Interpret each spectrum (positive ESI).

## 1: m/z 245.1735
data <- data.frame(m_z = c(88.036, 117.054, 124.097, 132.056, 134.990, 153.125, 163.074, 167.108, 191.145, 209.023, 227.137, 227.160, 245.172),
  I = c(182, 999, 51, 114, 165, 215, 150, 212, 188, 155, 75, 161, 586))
Tentative composition C13H25O4+. A better scan would help confirm this. Retention time: 4.1 min.

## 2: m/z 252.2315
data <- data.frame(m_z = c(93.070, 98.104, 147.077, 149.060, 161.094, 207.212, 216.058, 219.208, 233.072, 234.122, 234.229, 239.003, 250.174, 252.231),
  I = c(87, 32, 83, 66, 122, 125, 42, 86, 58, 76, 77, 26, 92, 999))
Tentative composition C16H30NO+. May be an in-source fragment. Retention time: 4.3 min.

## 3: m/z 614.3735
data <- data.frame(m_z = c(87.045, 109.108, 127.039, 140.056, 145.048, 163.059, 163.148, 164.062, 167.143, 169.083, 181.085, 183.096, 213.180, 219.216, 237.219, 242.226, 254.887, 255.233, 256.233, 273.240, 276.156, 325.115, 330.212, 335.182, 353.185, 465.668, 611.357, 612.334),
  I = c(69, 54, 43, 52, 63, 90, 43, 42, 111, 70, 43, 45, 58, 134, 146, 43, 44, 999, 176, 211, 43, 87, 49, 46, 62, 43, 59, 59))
Tentative composition C28H56NO13+. Retention time: 4.5 min.
Candidates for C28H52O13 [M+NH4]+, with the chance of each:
  0.18 O=C(O)CCCCCCCCCCCCCCCOC1OC(CO)C(O)C(O)C1OC1OC(CO)C(O)C(O)C1O
  0.12 COC(=O)CCCCCCCCCCCCCCOC1OC(COC2OC(CO)C(O)C(O)C2O)C(O)C(O)C1O
  0.08 COC(=O)CCCCCCCCCCCCCCOC1OC(CO)C(OC2OC(CO)C(O)C(O)C2O)C(O)C1O
  0.05 O=C(O)CCCCCCCCCCCCCCCOC1OC(CO)C(OC2OC(CO)C(O)C(O)C2O)C(O)C1O
  0.04 CCCCCCCC(O)C(CCCCCC)C(=O)OCC1OC(OC2OC(CO)C(O)C(O)C2O)C(O)C(O)C1O
  0.53 none of these
Peak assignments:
  m/z 87.045 C4H7O2+
  m/z 127.039 C6H7O3+
  m/z 145.048 C6H9O4+
  m/z 163.059 C6H11O5+
  m/z 163.148 C12H19+
  m/z 167.143 C11H19O+
  m/z 181.085 C10H13O3+
  m/z 237.219 C16H29O+
  m/z 255.233 C16H31O2+
  m/z 273.240 C16H33O3+
  m/z 335.182 C19H27O5+

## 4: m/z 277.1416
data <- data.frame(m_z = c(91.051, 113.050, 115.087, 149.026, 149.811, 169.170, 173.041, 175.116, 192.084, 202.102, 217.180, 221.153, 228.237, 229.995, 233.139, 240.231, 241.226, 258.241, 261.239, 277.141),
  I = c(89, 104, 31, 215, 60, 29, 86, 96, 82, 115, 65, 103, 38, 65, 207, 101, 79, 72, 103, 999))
Tentative composition C14H22NaO4+. A better scan would help confirm this. Retention time: 4.5 min.

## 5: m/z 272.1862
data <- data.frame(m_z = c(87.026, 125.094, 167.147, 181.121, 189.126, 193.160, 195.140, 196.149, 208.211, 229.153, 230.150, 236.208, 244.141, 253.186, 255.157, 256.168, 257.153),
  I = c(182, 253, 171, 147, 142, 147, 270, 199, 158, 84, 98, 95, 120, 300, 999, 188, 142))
The ion is C14H26NO4+. A better scan would help confirm this. Retention time: 4.5 min.

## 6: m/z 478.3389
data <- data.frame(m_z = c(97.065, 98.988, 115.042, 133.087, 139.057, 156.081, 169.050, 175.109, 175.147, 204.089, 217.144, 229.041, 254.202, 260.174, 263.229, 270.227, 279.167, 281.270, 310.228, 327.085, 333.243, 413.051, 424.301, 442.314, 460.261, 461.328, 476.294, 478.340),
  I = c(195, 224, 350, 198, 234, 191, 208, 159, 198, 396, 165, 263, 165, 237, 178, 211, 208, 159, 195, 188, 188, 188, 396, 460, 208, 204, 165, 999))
Low-mass fragments fit 156.081 C11H10N+. Retention time: 4.8 min.

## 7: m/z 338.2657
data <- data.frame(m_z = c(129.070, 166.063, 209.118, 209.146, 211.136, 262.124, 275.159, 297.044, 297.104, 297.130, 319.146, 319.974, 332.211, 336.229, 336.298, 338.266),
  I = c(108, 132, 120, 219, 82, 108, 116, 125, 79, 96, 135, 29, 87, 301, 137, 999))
The ion is C18H37NNaO3+. This ion alone may not settle the call. Retention time: 4.9 min.

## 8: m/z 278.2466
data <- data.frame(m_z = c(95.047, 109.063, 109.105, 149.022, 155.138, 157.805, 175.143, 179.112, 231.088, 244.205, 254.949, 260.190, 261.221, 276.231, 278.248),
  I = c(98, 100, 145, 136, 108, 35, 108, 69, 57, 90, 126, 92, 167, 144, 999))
Tentative composition C18H32NO+. Retention time: 5.4 min.

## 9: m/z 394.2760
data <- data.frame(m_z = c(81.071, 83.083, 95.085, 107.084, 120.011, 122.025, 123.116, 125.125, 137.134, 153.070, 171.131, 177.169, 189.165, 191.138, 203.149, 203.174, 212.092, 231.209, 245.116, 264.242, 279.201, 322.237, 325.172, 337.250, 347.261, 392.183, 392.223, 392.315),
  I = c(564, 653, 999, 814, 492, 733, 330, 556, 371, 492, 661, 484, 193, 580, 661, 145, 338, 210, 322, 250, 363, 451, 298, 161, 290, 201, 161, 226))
Low-mass fragments fit 123.116 C9H15+, 81.071 C6H9+. Retention time: 6.0 min.

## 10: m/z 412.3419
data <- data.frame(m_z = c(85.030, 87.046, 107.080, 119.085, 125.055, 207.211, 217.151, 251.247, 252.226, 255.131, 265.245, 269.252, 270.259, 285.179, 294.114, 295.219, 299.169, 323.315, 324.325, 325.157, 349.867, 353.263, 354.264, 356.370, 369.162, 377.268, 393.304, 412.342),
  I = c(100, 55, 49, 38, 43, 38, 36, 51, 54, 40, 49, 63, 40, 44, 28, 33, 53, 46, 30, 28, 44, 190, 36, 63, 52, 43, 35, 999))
The ion is C24H46NO4+. A better scan would help confirm this. Retention time: 6.4 min.

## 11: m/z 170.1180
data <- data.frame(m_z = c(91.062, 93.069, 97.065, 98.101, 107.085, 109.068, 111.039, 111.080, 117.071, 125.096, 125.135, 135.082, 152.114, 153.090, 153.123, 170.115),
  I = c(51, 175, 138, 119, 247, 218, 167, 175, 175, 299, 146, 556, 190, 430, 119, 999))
Precursor loses CH3NO to 125.096. Low-mass fragments fit 107.085 C8H11+, 97.065 C6H9O+. Retention time: 6.6 min.

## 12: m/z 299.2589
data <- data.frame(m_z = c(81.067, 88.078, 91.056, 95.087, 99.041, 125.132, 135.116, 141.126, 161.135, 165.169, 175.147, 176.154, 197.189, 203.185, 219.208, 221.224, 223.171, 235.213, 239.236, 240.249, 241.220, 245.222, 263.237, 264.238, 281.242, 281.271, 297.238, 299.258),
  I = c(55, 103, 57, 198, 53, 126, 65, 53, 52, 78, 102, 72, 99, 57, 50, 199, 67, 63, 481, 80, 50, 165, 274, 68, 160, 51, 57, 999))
Tentative composition C18H35O3+. Retention time: 6.9 min.

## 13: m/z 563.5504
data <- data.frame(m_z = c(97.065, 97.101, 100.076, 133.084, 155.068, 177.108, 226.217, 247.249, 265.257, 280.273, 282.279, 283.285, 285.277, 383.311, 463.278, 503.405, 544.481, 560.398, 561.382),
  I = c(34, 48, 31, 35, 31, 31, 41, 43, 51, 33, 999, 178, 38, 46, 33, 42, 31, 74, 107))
Tentative composition C36H71N2O2+. Retention time: 7.3 min.
Peak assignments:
  m/z 97.101 C7H13+
  m/z 226.217 C14H28NO+
  m/z 282.279 C18H36NO+

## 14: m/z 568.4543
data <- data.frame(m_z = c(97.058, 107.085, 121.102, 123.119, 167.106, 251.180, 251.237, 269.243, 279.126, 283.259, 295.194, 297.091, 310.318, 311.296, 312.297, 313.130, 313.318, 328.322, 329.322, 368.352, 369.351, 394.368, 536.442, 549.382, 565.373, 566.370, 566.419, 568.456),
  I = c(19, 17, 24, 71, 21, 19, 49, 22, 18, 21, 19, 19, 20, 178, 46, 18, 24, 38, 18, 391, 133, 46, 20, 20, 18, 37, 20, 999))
Ion C33H62NO6+, likely [M+H]+ of C33H61NO6; structure open. Retention time: 7.5 min.
Candidates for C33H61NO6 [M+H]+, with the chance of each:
  0.21 CCCCCCCCCCCCCCCCCC(=O)OCCN1C(C)(C)CC(OC(=O)CCC(=O)O)CC1(C)C (in silico)
  0.79 none of these
Peak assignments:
  m/z 107.085 C8H11+
  m/z 121.102 C9H13+
  m/z 167.106 C10H15O2+
  m/z 251.180 C19H23+
  m/z 251.237 C17H31O+
  m/z 311.296 C20H39O2+
  m/z 328.322 C20H42NO2+
  m/z 329.322 C24H41+
  m/z 368.352 C23H46NO2+
  m/z 394.368 C25H48NO2+ (loss of C8H14O4)
  m/z 568.456 C33H62NO6+ precursor

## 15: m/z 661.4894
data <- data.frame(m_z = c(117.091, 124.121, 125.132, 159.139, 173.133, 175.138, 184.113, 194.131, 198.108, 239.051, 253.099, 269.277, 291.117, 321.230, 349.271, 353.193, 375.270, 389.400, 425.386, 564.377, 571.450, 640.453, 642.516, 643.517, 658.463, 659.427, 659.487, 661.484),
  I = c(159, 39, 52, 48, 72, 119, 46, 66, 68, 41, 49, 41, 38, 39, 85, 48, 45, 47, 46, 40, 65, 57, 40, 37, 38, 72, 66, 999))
Low-mass fragments fit 173.133 C13H17+, 125.132 C9H17+. Retention time: 8.0 min.

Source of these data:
Organism or sample type: Homo sapiens
Acquired on: maXis
Preparation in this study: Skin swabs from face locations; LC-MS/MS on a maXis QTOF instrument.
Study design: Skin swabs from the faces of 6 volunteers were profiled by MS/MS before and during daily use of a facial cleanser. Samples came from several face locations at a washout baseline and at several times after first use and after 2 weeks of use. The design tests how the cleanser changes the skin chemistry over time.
Sample: material: facial skin swab; treatment: Colgate facial cleanser; time: day 14, 4 hours after use
Dataset: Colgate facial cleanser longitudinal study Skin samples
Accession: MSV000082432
